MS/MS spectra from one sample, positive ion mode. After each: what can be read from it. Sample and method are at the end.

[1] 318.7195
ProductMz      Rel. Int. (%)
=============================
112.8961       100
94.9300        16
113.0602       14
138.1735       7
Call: Likely inorganic or metal-containing ion. The spectrum may be mixed. RT 1326 s. CE 35.

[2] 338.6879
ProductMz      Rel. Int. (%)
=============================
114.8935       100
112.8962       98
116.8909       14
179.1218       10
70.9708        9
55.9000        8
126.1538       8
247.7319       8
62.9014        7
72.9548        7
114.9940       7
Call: Likely inorganic or metal-containing ion. A better scan would help confirm this. RT 1356 s. CE 35.

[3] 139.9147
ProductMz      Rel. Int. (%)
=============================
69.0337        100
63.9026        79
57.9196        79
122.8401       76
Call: Likely inorganic or metal-containing ion. RT 1341 s. CE 35.

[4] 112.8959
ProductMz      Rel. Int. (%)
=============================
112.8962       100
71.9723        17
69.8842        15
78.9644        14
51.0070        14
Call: Likely inorganic or metal-containing ion. RT 1343 s. CE 35.

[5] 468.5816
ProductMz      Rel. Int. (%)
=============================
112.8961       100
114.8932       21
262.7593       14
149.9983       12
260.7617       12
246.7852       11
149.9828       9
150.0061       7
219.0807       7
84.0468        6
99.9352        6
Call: Likely inorganic or metal-containing ion. RT 1311 s. CE 35.

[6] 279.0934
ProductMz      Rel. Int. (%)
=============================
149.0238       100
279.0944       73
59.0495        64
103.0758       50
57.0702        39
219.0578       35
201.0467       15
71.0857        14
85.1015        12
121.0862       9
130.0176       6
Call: Ion formula probably C18H16OP+. The spectrum may be mixed. RT 1342 s. CE 35.

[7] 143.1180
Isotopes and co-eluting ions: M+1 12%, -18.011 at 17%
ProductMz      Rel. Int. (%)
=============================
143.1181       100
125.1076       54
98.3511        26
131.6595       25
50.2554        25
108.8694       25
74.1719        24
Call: Ion formula C7H15N2O+; adduct and structure open. A better scan would help confirm this. RT 1352 s. CE 35.

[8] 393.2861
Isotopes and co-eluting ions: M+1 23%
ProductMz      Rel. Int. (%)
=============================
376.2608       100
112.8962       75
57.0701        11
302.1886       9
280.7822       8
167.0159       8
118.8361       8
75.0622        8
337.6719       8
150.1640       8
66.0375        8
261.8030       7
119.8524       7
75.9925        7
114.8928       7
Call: [M+NH4]+ of C21H33N3O3; best candidate, uncertain: CC(C)(C)C(=O)Nc1cc(NC(=O)C(C)(C)C)cc(NC(=O)C(C)(C)C)c1. A better scan would help confirm this. RT 1331 s. CE 35.
Candidates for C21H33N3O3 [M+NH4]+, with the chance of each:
- CC(C)(C)C(=O)Nc1cc(NC(=O)C(C)(C)C)cc(NC(=O)C(C)(C)C)c1 0.56
- none of these 0.44
Annotated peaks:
- 57.0701 C4H9+
- 376.2608 C21H34N3O3+ (NH3 lost)

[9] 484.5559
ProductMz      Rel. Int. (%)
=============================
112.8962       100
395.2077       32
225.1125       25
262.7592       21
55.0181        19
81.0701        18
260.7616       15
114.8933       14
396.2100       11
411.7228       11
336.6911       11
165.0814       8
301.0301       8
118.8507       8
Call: No annotation. The spectrum may be mixed. RT 1343 s. CE 35.

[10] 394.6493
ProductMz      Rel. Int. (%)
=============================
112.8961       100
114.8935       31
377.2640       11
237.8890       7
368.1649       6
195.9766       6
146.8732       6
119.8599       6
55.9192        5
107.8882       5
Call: Likely inorganic or metal-containing ion. A better scan would help confirm this. RT 1332 s. CE 35.

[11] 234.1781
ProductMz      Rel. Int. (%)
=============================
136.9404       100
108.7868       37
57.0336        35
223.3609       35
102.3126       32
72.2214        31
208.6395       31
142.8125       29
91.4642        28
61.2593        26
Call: Ion formula C12H25O4+; adduct and structure open. What was isolated is the M+1 isotope of that ion. The spectrum may be mixed. RT 1332 s. CE 35.

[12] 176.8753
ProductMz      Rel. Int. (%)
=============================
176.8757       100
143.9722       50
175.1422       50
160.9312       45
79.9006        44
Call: Likely inorganic or metal-containing ion. RT 1330 s. CE 35.

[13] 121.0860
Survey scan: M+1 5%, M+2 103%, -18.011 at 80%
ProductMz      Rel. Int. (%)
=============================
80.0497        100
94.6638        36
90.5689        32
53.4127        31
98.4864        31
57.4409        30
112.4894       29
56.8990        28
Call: Ion formula C5H13O3+; adduct and structure open. A better scan would help confirm this. Some main peaks are unassigned, so the spectrum may be mixed. RT 1310 s. CE 35.

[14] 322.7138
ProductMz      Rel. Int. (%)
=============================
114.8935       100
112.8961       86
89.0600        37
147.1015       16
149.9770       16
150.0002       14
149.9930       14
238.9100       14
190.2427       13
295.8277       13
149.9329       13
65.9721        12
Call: Likely inorganic or metal-containing ion. The spectrum may be mixed. RT 1325 s. CE 35.

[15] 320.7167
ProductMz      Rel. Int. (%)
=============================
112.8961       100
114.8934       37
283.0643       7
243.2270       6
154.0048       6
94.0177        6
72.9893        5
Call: Likely inorganic or metal-containing ion. A better scan would help confirm this. RT 1324 s. CE 35.

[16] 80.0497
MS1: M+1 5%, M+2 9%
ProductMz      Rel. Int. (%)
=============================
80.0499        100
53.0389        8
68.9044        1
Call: Ion formula C5H6N+; adduct and structure open. A better scan would help confirm this. RT 1312 s. CE 35.
Annotated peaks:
- 53.0389 C4H5+ (HCN lost)
- 80.0499 C5H6N+ precursor

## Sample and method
Organism or sample type: Vibrio cholerae
MS platform: Thermo Fusion Orbitrap
Material: bacterial cells
Method: hilic pos
Strain: N16961 background
Data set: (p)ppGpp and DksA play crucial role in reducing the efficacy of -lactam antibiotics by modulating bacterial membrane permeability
